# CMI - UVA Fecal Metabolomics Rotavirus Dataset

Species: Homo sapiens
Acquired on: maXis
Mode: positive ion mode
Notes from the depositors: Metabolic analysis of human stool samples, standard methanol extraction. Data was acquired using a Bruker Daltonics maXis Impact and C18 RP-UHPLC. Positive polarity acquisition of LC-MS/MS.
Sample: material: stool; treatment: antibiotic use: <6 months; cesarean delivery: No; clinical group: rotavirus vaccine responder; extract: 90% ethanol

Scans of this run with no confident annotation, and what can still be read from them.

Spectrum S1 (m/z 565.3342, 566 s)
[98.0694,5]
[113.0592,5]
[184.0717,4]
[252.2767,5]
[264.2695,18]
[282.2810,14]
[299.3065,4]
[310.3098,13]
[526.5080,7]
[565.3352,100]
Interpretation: No confident match or formula.

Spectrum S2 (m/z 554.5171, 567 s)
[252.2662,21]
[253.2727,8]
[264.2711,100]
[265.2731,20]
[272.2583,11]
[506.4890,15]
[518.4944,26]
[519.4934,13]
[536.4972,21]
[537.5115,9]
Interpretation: The ion is C34H68NO4+. A better scan would help confirm this.

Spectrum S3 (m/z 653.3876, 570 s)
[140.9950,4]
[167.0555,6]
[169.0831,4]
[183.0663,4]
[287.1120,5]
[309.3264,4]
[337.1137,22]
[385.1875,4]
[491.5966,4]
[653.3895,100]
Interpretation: Tentative composition C35H57O11+. A better scan would help confirm this.

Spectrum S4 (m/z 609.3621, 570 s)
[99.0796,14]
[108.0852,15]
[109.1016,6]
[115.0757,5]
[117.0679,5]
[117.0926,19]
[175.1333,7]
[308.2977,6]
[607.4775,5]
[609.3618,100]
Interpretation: Small ions: 115.0757 C6H11O2+, 109.1016 C8H13+.

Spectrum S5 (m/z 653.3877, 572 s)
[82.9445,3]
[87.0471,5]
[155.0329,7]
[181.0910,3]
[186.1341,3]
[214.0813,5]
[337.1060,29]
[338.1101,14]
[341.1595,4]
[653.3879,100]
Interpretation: Tentative composition C35H57O11+. A better scan would help confirm this.

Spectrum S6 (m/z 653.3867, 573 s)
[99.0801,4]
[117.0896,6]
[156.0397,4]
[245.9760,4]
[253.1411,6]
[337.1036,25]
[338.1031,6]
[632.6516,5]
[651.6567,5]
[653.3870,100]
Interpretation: No confident match or formula.

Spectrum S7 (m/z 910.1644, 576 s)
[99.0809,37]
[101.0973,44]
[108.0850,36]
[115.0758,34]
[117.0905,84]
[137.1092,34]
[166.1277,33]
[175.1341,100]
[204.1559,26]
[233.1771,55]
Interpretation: Small ions: 115.0758 C6H11O2+, 99.0809 C6H11O+.

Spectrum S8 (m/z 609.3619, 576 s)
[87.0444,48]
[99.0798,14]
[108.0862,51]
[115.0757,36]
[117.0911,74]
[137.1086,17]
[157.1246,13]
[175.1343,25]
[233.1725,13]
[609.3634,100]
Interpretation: Small ions: 117.0911 C6H13O2+, 115.0757 C6H11O2+, 87.0444 C4H7O2+.

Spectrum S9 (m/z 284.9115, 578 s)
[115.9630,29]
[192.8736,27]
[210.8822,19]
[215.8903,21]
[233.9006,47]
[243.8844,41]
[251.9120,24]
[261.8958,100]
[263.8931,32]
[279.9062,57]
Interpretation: Likely inorganic or metal-containing ion.

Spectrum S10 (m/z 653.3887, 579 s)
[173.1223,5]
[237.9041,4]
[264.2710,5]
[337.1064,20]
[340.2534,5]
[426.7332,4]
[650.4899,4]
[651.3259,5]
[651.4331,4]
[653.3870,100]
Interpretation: Tentative composition C35H57O11+. A better scan would help confirm this.

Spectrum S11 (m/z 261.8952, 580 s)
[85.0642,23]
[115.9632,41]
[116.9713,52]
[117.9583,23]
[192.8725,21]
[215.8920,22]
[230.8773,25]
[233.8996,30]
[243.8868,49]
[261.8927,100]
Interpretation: Likely inorganic or metal-containing ion.

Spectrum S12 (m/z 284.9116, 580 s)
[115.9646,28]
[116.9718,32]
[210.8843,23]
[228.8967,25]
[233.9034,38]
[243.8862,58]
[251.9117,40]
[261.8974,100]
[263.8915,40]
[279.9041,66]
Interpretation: Likely inorganic or metal-containing ion.

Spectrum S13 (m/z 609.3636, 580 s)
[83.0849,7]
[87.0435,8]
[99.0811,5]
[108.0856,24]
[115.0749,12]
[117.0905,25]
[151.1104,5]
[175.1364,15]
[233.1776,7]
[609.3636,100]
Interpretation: Small ions: 99.0811 C6H11O+, 87.0435 C4H7O2+, 83.0849 C6H11+.

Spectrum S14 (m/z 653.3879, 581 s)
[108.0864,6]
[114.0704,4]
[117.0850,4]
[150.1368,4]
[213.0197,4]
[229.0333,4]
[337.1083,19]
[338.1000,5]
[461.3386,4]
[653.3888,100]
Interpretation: Tentative composition C35H57O11+. A better scan would help confirm this.

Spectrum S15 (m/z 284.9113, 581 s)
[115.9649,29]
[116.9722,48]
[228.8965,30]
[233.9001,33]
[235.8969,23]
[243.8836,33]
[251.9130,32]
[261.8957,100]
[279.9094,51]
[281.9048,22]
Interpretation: Likely inorganic or metal-containing ion.

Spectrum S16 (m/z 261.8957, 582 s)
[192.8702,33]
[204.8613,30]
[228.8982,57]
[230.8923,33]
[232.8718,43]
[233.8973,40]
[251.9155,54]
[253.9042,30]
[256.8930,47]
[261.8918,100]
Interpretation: Likely inorganic or metal-containing ion.

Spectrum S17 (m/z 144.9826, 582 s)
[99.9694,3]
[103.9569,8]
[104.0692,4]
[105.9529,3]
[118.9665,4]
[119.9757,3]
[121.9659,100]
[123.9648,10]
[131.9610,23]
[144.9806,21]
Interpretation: Likely inorganic or metal-containing ion.

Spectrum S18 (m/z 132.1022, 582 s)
[79.0001,4]
[86.0958,100] <C5H12N+ (CH2O2 lost)>
[88.0044,7]
[92.9046,9]
[97.0099,4]
[108.0106,4]
[109.0201,6]
[116.9702,8]
[121.9644,4]
[132.1026,31] <C6H14NO2+ (precursor)>
Interpretation: [M+H]+ of C6H13NO2; a weak lead is Leucine, CC(C)CC(N)C(=O)O or something close to it. Likely class: Carboxylic acids and derivatives.
Structure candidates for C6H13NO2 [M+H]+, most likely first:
  Leucine, CC(C)CC(N)C(=O)O, p=0.50
  Isoleucine, CCC(C)C(N)C(=O)O, p=0.07
  not listed, p=0.43

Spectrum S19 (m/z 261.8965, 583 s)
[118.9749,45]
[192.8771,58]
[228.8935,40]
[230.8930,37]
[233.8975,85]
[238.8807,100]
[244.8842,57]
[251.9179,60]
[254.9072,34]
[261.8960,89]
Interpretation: Likely inorganic or metal-containing ion.

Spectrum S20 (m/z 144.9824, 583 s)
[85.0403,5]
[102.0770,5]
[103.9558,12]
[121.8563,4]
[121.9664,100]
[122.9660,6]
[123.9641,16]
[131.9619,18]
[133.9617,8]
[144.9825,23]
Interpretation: Likely inorganic or metal-containing ion.

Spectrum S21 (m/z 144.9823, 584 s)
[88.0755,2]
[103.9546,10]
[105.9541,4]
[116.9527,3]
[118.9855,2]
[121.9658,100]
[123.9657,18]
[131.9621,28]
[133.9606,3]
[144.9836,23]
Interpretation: Likely inorganic or metal-containing ion.

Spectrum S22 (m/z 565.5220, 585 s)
[83.0855,21] <C6H11+>
[95.0848,38] <C7H11+>
[111.1171,19] <C8H15+>
[149.1315,22]
[247.2468,42]
[265.2531,100] <C18H33O+>
[266.2582,24]
[282.2799,17]
[283.2639,30] <C18H35O2+>
[529.4998,16] <C36H65O2+ (2 H2O lost)>
Interpretation: The ion is C36H69O4+. Likely class: Fatty Acyls. A better scan would help confirm this.

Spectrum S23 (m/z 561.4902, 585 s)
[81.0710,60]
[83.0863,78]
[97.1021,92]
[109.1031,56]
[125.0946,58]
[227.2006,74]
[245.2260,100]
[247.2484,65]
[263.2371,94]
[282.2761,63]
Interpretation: The ion is C36H65O4+. Some main peaks are unassigned, so the spectrum may be mixed.

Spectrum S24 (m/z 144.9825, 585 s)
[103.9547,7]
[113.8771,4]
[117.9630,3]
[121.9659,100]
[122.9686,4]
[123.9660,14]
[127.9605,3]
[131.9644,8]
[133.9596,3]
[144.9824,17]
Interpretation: Likely inorganic or metal-containing ion.

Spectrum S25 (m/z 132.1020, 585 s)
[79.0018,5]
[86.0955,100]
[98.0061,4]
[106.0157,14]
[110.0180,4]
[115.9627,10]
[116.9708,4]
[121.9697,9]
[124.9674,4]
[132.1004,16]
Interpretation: The ion is C6H14NO2+. A better scan would help confirm this.

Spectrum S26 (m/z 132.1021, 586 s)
[79.9965,7]
[86.0964,100] <C5H12N+ (CH2O2 lost)>
[87.0953,4]
[89.0025,5]
[97.0075,6]
[98.0082,8]
[115.9640,9]
[117.9630,5]
[124.9664,5]
[132.1034,30] <C6H14NO2+ (precursor)>
Interpretation: [M+H]+ of C6H13NO2; a weak lead is Leucine, CC(C)CC(N)C(=O)O or something close to it. Likely class: Carboxylic acids and derivatives.
Structure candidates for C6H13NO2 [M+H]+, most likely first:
  Leucine, CC(C)CC(N)C(=O)O, p=0.51
  Isoleucine, CCC(C)C(N)C(=O)O, p=0.07
  not listed, p=0.42

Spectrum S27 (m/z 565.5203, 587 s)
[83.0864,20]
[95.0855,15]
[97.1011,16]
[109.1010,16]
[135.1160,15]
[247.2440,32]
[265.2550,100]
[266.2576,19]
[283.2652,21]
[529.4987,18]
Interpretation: The ion is C36H69O4+. A better scan would help confirm this.

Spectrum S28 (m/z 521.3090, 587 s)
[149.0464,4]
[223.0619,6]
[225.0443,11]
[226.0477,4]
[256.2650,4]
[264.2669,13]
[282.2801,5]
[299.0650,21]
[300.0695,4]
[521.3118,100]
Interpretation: Likely siloxane background ion. A better scan would help confirm this.

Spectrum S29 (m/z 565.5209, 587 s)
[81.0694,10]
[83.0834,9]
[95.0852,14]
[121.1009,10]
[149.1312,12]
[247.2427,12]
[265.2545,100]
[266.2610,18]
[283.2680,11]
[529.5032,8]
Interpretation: The ion is C36H69O4+. A better scan would help confirm this.

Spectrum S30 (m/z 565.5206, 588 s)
[79.0538,19] <C6H7+>
[83.0854,24] <C6H11+>
[95.0869,14]
[111.1169,18] <C8H15+>
[123.1183,16]
[135.1165,19] <C10H15+>
[265.2541,100] <C18H33O+>
[266.2592,20]
[282.2794,17]
[283.2625,26] <C18H35O2+>
Interpretation: The ion is C36H69O4+. Likely class: Fatty Acyls. A better scan would help confirm this.
